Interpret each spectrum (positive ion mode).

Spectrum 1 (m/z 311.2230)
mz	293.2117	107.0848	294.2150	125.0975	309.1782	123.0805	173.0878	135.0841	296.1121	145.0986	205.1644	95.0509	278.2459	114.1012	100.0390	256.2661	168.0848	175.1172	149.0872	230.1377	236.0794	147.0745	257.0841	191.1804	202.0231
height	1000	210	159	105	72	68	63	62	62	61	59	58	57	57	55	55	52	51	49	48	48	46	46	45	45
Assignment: C18H31O4+; most likely C18H30O4 as [M+H]+. No structure assigned. A better scan would help confirm this. Confidence 0.77. It comes off at 351 s.
Assigned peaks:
107.0848: C8H11+
123.0805: C8H11O+
293.2117: C18H29O3+ loss of H2O

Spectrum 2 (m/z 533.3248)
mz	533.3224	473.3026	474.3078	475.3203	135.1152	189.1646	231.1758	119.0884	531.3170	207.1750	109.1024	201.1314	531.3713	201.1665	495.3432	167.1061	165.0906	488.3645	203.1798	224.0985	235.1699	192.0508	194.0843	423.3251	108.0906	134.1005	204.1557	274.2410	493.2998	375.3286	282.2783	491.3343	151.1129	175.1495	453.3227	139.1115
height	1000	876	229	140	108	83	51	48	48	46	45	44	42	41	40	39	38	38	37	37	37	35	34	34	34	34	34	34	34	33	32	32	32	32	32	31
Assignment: Best ion formula, uncertain: C32H46NaO5+. A better scan would help confirm this. Confidence 0.78. It comes off at 460 s.
Assigned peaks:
165.0906: C10H13O2+
167.1061: C10H15O2+
189.1646: C14H21+
203.1798: C15H23+
207.1750: C14H23O+
235.1699: C15H23O2+
473.3026: C30H42NaO3+ loss of C2H4O2

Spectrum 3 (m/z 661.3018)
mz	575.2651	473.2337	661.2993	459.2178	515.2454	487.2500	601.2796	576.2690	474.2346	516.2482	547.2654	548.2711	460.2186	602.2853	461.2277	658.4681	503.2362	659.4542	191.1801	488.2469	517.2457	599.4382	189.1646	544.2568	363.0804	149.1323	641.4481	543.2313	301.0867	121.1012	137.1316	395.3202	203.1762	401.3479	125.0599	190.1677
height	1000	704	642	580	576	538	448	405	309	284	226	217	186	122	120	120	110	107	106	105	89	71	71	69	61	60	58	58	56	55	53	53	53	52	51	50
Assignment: Neutral losses: C2H4O2 to 601.2796, C6H10O4 to 515.2454. By mass alone: 149.1323 C11H17+, 137.1316 C10H17+, 125.0599 C7H9O2+, 121.1012 C9H13+. No confident formula. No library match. It comes off at 480 s.

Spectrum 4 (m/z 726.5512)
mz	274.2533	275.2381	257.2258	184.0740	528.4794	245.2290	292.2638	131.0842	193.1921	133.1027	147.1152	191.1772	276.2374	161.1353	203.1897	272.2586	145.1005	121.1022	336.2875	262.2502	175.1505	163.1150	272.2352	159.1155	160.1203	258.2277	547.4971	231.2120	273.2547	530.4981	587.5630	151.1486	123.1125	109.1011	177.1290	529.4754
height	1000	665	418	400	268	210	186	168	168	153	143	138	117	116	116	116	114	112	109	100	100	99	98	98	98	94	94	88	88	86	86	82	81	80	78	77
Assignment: By mass alone: 151.1486 C11H19+, 145.1005 C11H13+, 109.1011 C8H13+. No confident formula. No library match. It comes off at 483 s.

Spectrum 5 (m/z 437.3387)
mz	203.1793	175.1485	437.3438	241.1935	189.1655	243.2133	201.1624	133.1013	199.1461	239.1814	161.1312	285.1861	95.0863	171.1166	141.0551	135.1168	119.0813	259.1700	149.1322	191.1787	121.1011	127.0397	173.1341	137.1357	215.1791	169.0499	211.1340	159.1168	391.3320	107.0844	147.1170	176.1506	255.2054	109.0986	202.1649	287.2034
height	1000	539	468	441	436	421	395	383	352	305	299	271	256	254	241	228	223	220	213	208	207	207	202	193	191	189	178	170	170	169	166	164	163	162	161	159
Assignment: Best ion formula, uncertain: C30H45O2+. A better scan would help confirm this. It comes off at 519 s.

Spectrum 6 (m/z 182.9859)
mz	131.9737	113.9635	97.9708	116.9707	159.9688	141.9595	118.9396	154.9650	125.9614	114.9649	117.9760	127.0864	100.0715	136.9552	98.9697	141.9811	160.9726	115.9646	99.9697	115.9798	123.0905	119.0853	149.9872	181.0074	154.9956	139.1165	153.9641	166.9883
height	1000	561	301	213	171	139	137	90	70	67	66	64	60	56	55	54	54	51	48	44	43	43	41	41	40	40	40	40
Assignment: Likely inorganic or metal-containing ion. Confidence 0.80. It comes off at 792 s.

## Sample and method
Organism: Atta texana
Mass spectrometer: maXis
Study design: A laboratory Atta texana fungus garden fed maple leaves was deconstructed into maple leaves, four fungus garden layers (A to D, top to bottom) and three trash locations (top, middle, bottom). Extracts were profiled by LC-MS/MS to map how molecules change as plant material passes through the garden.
Setting: fungus garden layer B
Method: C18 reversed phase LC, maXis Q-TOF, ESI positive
Material: fungus garden
Extract: dichloromethane-methanol (2:1)
Project: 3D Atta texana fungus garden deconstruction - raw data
